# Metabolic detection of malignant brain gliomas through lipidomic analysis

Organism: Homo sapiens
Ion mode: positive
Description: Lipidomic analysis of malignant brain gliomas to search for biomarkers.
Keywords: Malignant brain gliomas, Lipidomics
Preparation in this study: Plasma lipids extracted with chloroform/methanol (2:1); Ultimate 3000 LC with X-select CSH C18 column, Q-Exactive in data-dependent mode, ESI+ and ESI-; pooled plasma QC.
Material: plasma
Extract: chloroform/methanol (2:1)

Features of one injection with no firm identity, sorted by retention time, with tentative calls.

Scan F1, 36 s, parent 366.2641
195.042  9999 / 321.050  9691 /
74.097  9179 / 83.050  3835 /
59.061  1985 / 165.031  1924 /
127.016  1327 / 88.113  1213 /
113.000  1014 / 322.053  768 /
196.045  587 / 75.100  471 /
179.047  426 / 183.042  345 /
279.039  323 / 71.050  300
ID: By mass alone: 88.113 C5H14N+, 83.050 C5H7O+, 74.097 C4H12N+, 59.061 C2H7N2+.

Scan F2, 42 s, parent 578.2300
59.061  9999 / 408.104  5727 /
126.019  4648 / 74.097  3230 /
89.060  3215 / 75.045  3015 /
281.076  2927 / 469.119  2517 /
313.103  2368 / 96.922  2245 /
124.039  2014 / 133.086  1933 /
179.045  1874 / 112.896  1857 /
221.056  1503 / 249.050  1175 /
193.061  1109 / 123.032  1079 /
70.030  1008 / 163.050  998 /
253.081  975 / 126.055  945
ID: By mass alone: 126.019 C5H4NO3+, 89.060 C4H9O2+, 75.045 C3H7O2+, 74.097 C4H12N+, 70.030 C3H4NO+, 59.061 C2H7N2+.

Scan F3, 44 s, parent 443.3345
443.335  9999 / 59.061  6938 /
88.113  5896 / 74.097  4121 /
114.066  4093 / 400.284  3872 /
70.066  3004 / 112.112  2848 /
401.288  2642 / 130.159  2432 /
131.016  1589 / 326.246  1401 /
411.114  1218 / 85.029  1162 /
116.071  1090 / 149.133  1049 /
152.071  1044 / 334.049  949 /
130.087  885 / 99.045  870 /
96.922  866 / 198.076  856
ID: Precursor loses C3H6 to 401.288. By mass alone: 149.133 C11H17+, 130.159 C8H20N+, 116.071 C5H10NO2+, 112.112 C7H14N+, 99.045 C5H7O2+, 88.113 C5H14N+, 85.029 C4H5O2+, 74.097 C4H12N+, 70.066 C4H8N+, 59.061 C2H7N2+.
